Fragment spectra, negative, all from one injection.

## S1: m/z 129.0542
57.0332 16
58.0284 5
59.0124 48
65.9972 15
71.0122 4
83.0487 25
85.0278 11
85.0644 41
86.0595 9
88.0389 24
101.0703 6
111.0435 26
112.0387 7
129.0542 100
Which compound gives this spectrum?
Composition C6H9O3-; not identified further. The spectrum may be mixed. Retention 564 s. Collision energy 35.

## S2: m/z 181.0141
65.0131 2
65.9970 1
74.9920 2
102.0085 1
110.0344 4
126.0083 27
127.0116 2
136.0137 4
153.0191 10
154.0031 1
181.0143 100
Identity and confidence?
Likely magnesium adduct ion: MgC10H5O2-. Confidence 0.59. Retention 570 s. Collision energy 35.

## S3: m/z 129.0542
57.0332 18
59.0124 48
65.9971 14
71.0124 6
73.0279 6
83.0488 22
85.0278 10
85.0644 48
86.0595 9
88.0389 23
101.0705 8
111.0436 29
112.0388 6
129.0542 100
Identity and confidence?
Composition C6H9O3-; not identified further. Retention 588 s. Collision energy 35.

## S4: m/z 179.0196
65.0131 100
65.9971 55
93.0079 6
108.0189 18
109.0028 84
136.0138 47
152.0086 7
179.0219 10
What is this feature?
Ion formula probably C5H7O7-. This ion alone may not settle the call. Much of the strong signal is not assigned to this ion. Retention 592 s. Collision energy 35.

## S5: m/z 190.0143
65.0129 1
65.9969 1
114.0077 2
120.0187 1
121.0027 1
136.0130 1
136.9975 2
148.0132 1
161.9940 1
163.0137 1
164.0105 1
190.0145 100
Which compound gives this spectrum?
Likely magnesium adduct ion: MgC5H9NO3Cl-. Confidence 0.63. Retention 596 s. Collision energy 35.

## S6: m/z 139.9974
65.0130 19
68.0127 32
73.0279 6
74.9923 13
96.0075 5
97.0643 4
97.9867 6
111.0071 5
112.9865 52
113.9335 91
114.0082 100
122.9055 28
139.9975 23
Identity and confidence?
Likely magnesium adduct ion: MgC5H3NONa-. Confidence 0.52. Retention 601 s. Collision energy 35.

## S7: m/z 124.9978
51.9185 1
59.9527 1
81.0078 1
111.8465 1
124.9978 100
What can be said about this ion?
Reads as inorganic or metal-containing ion. Confidence 0.65. Retention 602 s. Collision energy 35.

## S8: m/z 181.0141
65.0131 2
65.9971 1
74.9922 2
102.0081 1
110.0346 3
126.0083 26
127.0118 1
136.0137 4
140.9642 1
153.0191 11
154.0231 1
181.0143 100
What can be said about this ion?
Likely magnesium adduct ion: MgC10H5O2-. Confidence 0.59. Retention 604 s. Collision energy 35.

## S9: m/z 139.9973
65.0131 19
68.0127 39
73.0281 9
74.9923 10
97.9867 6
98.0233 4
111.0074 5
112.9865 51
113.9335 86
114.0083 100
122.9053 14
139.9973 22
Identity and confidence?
Likely magnesium adduct ion: MgC5H3NONa-. Confidence 0.52. The spectrum may be mixed. Retention 643 s. Collision energy 35.

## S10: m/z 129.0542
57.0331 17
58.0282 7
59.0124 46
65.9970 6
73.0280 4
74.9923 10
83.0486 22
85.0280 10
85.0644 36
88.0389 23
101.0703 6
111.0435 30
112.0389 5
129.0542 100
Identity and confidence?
Composition C6H9O3-; not identified further. The spectrum may be mixed. Retention 645 s. Collision energy 35.

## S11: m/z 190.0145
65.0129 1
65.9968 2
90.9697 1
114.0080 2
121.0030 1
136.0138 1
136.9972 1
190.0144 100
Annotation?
Likely magnesium adduct ion: MgC5H9NO3Cl-. Confidence 0.63. Retention 688 s. Collision energy 35.

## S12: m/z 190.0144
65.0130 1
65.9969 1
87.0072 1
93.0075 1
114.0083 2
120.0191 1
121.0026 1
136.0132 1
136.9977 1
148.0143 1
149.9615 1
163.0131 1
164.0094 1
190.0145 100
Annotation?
Likely magnesium adduct ion: MgC5H9NO3Cl-. Confidence 0.63. Retention 736 s. Collision energy 35.

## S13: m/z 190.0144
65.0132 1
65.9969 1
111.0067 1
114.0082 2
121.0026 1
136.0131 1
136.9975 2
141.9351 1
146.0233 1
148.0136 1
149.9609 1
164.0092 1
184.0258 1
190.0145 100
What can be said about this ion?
Likely magnesium adduct ion: MgC5H9NO3Cl-. Confidence 0.63. Retention 770 s. Collision energy 35.

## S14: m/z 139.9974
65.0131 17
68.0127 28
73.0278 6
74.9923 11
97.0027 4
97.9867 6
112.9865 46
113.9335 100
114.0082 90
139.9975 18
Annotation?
Likely magnesium adduct ion: MgC5H3NONa-. Confidence 0.52. Retention 780 s. Collision energy 35.

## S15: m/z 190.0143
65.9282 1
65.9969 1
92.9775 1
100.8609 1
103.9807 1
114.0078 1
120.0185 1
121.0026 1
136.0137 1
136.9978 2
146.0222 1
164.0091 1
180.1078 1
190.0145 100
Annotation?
Likely magnesium adduct ion: MgC5H9NO3Cl-. Confidence 0.63. Retention 825 s. Collision energy 35.

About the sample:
Sample metadata: a blank or control run
